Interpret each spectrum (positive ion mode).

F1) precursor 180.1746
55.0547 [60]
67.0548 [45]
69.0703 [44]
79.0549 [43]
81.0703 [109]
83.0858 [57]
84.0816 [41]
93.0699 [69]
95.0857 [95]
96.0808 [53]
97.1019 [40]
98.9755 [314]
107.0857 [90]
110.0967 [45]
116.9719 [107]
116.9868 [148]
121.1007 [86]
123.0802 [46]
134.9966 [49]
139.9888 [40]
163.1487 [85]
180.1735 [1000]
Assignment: Neutral losses: NH3 to 163.1487, C3H9N to 121.1007. Low-mass fragments fit 163.1487 C12H19+, 110.0967 C7H12N+, 107.0857 C8H11+, 97.1019 C7H13+, 96.0808 C6H10N+, 95.0857 C7H11+, 93.0699 C7H9+, 83.0858 C6H11+, 81.0703 C6H9+, 79.0549 C6H7+, 69.0703 C5H9+, 67.0548 C5H7+, 55.0547 C4H7+. No formula scored well. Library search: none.

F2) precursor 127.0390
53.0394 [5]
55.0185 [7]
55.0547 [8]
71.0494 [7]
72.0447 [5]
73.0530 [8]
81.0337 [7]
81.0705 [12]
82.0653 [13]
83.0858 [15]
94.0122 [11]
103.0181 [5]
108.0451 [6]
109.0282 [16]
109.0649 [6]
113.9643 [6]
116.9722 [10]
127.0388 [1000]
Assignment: Ion formula C6H7O3+; adduct and structure open.

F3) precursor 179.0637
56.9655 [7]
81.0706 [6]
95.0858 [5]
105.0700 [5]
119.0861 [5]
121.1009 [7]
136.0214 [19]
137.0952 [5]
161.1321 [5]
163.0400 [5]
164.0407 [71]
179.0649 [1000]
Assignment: Likely formula C9H10N2S ([M+H]+, ion C9H11N2S+).
Peak formulas, by exact mass: 81.0706: C6H9+ (loss of C3H2N2S); 105.0700: C8H9+ (loss of CH2N2S); 119.0861: C9H11+ (loss of N2S); 136.0214: C7H6NS+ (loss of C2H5N); 164.0407: C8H8N2S+•; 179.0649: precursor

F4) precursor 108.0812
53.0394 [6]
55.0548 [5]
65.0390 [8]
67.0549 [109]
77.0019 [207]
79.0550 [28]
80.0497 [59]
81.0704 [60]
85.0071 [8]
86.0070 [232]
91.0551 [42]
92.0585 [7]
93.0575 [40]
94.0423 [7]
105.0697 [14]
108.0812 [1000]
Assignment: Neutral losses: NH3 to 91.0551, HCN to 81.0704, C2H4 to 80.0497. Low-mass fragments fit 81.0704 C6H9+, 80.0497 C5H6N+, 67.0549 C5H7+. No formula scored well. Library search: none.

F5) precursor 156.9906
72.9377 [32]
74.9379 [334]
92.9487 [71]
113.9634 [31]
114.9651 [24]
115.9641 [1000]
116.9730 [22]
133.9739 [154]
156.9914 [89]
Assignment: Reads as inorganic or metal-containing ion.

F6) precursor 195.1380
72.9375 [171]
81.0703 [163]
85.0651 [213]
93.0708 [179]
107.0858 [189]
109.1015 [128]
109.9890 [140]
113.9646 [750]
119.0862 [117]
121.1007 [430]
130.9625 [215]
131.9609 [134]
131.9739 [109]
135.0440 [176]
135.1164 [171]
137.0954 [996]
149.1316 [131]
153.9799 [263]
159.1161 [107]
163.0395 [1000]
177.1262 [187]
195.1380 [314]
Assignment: Ion formula C12H19O2+; adduct and structure open. This scan alone may not settle the call.

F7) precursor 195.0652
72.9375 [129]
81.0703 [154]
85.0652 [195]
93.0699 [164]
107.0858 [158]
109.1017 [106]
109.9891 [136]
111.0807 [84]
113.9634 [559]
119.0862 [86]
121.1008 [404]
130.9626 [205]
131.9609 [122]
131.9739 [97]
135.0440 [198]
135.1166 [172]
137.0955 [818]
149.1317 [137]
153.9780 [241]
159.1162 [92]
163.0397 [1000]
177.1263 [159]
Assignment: Ion formula C10H11O4+; adduct and structure open. Some main peaks are unassigned, so the spectrum may be mixed.

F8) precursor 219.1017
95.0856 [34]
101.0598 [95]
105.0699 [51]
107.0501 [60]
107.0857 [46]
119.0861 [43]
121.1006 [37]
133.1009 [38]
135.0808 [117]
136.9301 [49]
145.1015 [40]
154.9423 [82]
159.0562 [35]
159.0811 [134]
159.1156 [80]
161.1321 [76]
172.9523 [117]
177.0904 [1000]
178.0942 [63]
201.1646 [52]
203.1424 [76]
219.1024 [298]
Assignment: Tentative composition C13H15O3+.

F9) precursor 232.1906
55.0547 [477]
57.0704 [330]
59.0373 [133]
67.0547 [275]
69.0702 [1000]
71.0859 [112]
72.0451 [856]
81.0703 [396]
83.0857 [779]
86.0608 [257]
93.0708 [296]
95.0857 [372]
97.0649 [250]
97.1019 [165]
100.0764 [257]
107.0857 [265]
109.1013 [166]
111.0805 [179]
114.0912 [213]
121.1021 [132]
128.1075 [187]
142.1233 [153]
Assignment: Likely formula C12H25NO3 ([M+H]+, ion C12H26NO3+).
Peak formulas, by exact mass: 55.0547: C4H7+; 57.0704: C4H9+; 67.0547: C5H7+; 69.0702: C5H9+; 71.0859: C5H11+; 72.0451: C3H6NO+; 81.0703: C6H9+; 83.0857: C6H11+; 86.0608: C4H8NO+; 93.0708: C7H9+; 95.0857: C7H11+; 97.0649: C6H9O+; 97.1019: C7H13+; 100.0764: C5H10NO+; 107.0857: C8H11+; 109.1013: C8H13+; 111.0805: C7H11O+; 114.0912: C6H12NO+; 121.1021: C9H13+; 128.1075: C7H14NO+; 142.1233: C8H16NO+ (loss of C4H10O2)

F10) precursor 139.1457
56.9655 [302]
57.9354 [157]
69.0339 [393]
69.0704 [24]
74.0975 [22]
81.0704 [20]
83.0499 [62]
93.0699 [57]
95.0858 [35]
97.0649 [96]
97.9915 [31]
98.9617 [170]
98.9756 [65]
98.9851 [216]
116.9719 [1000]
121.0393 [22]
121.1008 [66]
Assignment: No formula scored well. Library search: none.

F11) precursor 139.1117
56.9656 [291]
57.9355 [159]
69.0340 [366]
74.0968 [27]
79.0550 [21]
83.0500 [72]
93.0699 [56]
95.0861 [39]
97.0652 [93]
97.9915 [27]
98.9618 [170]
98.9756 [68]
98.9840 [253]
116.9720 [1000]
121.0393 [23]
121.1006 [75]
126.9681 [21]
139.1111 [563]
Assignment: Likely formula C9H14O ([M+H]+, ion C9H15O+). Some main peaks are unassigned, so the spectrum may be mixed.

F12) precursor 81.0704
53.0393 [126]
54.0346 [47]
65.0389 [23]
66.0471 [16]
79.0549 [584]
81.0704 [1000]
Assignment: Neutral losses: C2H4 to 53.0393. Low-mass fragments fit 79.0549 C6H7+. No formula scored well. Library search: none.

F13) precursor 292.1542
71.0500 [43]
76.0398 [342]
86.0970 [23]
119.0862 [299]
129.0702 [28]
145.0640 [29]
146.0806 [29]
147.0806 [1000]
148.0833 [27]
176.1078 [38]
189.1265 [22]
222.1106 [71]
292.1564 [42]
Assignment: Likely formula C16H21NO4 ([M+H]+, ion C16H22NO4+). Likely class: Carboxylic acids and derivatives.
Peak formulas, by exact mass: 71.0500: C4H7O+; 76.0398: C2H6NO2+; 119.0862: C9H11+; 147.0806: C10H11O+; 292.1564: precursor

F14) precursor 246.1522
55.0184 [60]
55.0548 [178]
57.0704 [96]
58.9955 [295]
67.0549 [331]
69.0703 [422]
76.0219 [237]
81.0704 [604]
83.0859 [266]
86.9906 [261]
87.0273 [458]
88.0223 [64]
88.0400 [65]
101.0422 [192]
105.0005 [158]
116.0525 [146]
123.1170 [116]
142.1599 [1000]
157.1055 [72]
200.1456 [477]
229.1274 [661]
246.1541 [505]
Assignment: [M+H]+ of C12H23NO2S, probably 2-octyl-1,3-thiazolidine-4-carboxylic acid, CCCCCCCCC1NC(C(=O)O)CS1. Likely class: Carboxylic acids and derivatives.
Peak formulas, by exact mass: 55.0184: C3H3O+; 55.0548: C4H7+; 57.0704: C4H9+; 58.9955: C2H3S+; 67.0549: C5H7+; 69.0703: C5H9+; 76.0219: C2H6NS+; 81.0704: C6H9+; 83.0859: C6H11+; 86.9906: C3H3OS+; 87.0273: C4H7S+; 88.0223: C3H6NS+; 88.0400: C3H6NO2+; 101.0422: C5H9S+; 105.0005: C3H5O2S+; 116.0525: C5H10NS+; 123.1170: C9H15+; 142.1599: C9H20N+; 157.1055: C9H17S+ (loss of C3H7NO2); 246.1541: precursor
Candidates for C12H23NO2S [M+H]+, with the chance of each: 2-octyl-1,3-thiazolidine-4-carboxylic acid, CCCCCCCCC1NC(C(=O)O)CS1, p=0.70; other, p=0.30

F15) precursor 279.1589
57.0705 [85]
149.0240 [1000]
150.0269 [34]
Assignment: [M+H]+ of C16H22O4; a weak lead is Dibutyl phthalate, CCCCOC(=O)c1ccccc1C(=O)OCCCC or something close to it.
Peak formulas, by exact mass: 57.0705: C4H9+; 149.0240: C8H5O3+
Candidates for C16H22O4 [M+H]+, with the chance of each: Dibutyl phthalate, CCCCOC(=O)c1ccccc1C(=O)OCCCC, p=0.55; Diisobutyl phthalate, CC(C)COC(=O)c1ccccc1C(=O)OCC(C)C, p=0.11; other, p=0.34

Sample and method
Source given for the study: Rattus norvegicus
Acquired on: Thermo Q Exactive HF-X Orbitrap
Sample: method: positive ion mode, reversed phase HSS T3; chromatography: Reversed phase; ACQUITY UPLC HSS T3 (100 x 2.1mm,1.8um); material: Rat H9C2 cell line
Title: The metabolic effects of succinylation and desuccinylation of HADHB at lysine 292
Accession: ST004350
